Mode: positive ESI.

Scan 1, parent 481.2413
81.0701  6; 83.0494  31 <C5H7O+>; 84.0526  7; 93.0698  6; 95.0855  9
97.0651  17 <C6H9O+>; 99.0440  8; 101.0598  62 <C5H9O2+>; 102.0632  19; 107.0856  7
111.0442  237 <C6H7O2+>; 112.0475  87; 115.0755  79 <C6H11O2+>; 116.0788  27; 129.0547  170 <C6H9O3+>
130.0582  58; 143.0704  239 <C7H11O3+>; 144.0738  116; 147.0653  85 <C6H11O4+>; 148.0687  27
161.0810  311 <C7H13O4+>; 162.0844  143; 183.1019  32 <C10H15O3+>; 184.1052  28; 201.1123  247 <C10H17O4+>
202.1156  201; 215.1278  9; 233.1376  6; 234.1420  6; 241.1615  8
253.1619  6; 312.1506  7; 329.1598  12; 330.1635  40; 353.1939  7
481.2408  999 <C23H38NaO9+ (precursor)>
What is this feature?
Likely formula C23H38O9 ([M+Na]+, ion C23H38NaO9+). This ion alone may not settle the call. Retention 551 s.

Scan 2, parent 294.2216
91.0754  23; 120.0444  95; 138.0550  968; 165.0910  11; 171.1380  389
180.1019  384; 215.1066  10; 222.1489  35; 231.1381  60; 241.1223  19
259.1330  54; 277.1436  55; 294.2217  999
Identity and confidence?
Unassigned. Retention 552 s.

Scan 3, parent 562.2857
83.0492  24; 85.0656  24; 89.0599  69 <C4H9O2+>; 99.0444  50 <C5H7O2+>; 101.0597  47 <C5H9O2+>
107.0858  25; 109.0650  26; 109.1008  29; 111.0443  181 <C6H7O2+>; 121.1010  30
127.0753  58 <C7H11O2+>; 129.0548  105 <C6H9O3+>; 133.1007  24; 135.0802  21; 155.0704  317 <C8H11O3+>
173.0811  999 <C8H13O4+>; 183.1020  34; 201.1120  90 <C10H17O4+>; 215.9055  27; 217.1075  30
219.1651  31; 234.2712  23; 345.1563  42; 515.5056  25; 517.2291  437 <C24H37O12+ (loss of C2H7N)>
562.2861  588 <C26H44NO12+ (precursor)>
Annotation?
Tentative composition C26H44NO12+. Retention 553 s.

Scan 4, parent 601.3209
83.0493  91 <C5H7O+>; 89.0597  17; 99.0440  24; 101.0598  310 <C5H9O2+>; 107.0856  11
111.0441  667 <C6H7O2+>; 119.0856  16; 129.0547  707 <C6H9O3+>; 147.0653  384 <C6H11O4+>; 149.0961  10
153.0911  13; 165.0912  21; 175.0759  12; 183.1017  404 <C10H15O3+>; 201.1123  999 <C10H17O4+>
255.1593  122 <C14H23O4+>; 293.1390  12; 299.1397  11; 311.1491  26; 313.1544  16
329.1595  72 <C16H25O7+>; 383.2068  31; 401.2175  94 <C20H33O8+>
Best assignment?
Likely (AA-BD)3 cyclic, O=C1CCCCC(=O)OCCCCOC(=O)CCCCC(=O)OCCCCOC(=O)CCCCC(=O)OCCCCO1 or a close isomer (C30H48O12, [M+H]+). Likely class: Carboxylic acids and derivatives. Retention 563 s.
Possible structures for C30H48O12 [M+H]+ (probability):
  (AA-BD)3 cyclic, O=C1CCCCC(=O)OCCCCOC(=O)CCCCC(=O)OCCCCOC(=O)CCCCC(=O)OCCCCO1: 46%
  not listed: 54%

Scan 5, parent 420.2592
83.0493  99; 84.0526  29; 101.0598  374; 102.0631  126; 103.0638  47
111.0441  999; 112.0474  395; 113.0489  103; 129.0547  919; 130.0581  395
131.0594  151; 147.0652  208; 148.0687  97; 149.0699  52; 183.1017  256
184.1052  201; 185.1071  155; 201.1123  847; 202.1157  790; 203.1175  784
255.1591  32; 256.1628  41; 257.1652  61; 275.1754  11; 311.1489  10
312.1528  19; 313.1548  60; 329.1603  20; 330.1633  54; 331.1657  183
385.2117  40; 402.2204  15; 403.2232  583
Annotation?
Likely formula C20H34O8 ([M+NH4]+, ion C20H38NO8+). Retention 573 s.

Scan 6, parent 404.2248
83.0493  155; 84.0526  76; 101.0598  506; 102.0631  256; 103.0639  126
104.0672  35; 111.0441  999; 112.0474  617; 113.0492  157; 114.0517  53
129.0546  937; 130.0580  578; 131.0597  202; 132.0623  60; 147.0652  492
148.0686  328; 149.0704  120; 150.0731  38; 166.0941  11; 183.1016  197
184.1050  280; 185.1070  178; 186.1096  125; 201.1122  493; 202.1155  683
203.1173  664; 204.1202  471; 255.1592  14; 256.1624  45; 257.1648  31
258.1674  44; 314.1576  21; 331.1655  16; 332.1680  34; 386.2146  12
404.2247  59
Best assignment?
Fragments with one fitting formula: 147.0652 C6H11O4+, 129.0546 C6H9O3+, 111.0441 C6H7O2+, 101.0598 C5H9O2+, 83.0493 C5H7O+. Retention 575 s.

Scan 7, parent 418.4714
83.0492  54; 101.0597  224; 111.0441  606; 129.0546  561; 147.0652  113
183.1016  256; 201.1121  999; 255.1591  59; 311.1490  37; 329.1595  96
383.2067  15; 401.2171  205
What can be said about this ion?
Fragments with one fitting formula: 147.0652 C6H11O4+, 129.0546 C6H9O3+, 111.0441 C6H7O2+, 101.0597 C5H9O2+, 83.0492 C5H7O+. Retention 577 s.

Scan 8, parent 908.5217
83.0493  59 <C5H7O+>; 101.0598  232 <C5H9O2+>; 111.0441  532 <C6H7O2+>; 129.0547  541 <C6H9O3+>; 147.0653  311 <C6H11O4+>
165.0911  14; 175.0753  12; 183.1017  290 <C10H15O3+>; 201.1122  999 <C10H17O4+>; 221.0815  11
255.1592  103 <C14H23O4+>; 273.1710  16; 293.1386  11; 311.1489  37; 329.1594  116 <C16H25O7+>
347.1705  17; 383.2056  42; 401.2174  208 <C20H33O8+>; 511.2572  13; 529.2639  30
601.3240  26
Identity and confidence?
Likely formula C44H74O18 ([M+NH4]+, ion C44H78NO18+). Retention 604 s.

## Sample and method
Source given for the study: environmental samples
MS platform: Q Exactive
Preparation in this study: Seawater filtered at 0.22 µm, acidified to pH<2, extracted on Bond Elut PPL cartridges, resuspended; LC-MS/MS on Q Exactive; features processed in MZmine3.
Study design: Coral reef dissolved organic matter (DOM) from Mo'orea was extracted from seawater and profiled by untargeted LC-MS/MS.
Setting: coral reef, Mo'orea
Method: Q Exactive LC-MS/MS, PPL extract
Material: seawater DOM (PPL extract)
Project: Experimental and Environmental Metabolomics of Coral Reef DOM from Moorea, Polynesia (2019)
